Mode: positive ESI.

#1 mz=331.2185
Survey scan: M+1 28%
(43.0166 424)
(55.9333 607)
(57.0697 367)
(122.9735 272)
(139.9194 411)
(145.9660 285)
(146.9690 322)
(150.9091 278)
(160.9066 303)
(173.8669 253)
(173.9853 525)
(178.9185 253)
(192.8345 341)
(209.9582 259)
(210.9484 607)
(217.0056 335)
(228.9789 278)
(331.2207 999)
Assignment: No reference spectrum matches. No confident formula. Low-mass fragments fit 57.0697 C4H9+, 43.0166 C2H3O+. Eluted at 21.6 min. Energy setting: 20.

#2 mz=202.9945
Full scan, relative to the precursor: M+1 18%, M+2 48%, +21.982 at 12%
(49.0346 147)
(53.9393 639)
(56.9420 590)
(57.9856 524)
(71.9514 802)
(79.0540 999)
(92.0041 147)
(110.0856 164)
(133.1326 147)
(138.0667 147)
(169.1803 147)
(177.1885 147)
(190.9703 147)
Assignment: Reads as inorganic or metal-containing ion. A better scan would help confirm this. Eluted at 21.6 min. Energy setting: 20.

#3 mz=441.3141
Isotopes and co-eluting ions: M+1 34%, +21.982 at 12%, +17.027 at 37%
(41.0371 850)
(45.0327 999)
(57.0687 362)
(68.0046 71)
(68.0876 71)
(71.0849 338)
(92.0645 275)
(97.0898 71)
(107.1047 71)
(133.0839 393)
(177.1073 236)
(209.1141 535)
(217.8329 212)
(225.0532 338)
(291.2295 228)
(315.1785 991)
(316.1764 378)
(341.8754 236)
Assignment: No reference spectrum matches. Formula candidates: C25H45O6+ (61% of fragment height). Low-mass fragments fit 71.0849 C5H11+, 57.0687 C4H9+, 45.0327 C2H5O+, 41.0371 C3H5+. Eluted at 21.6 min. Energy setting: 20.

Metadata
Organism or sample type: Homo sapiens
Instrument: Bruker TIMS tof MS
Preparation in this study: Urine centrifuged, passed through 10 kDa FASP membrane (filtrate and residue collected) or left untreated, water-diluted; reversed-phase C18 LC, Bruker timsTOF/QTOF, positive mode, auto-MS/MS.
Material: urine
Extract: untreated raw urine
Sample metadata: factor: Metabolite peak Area; sample source: Urine
Title: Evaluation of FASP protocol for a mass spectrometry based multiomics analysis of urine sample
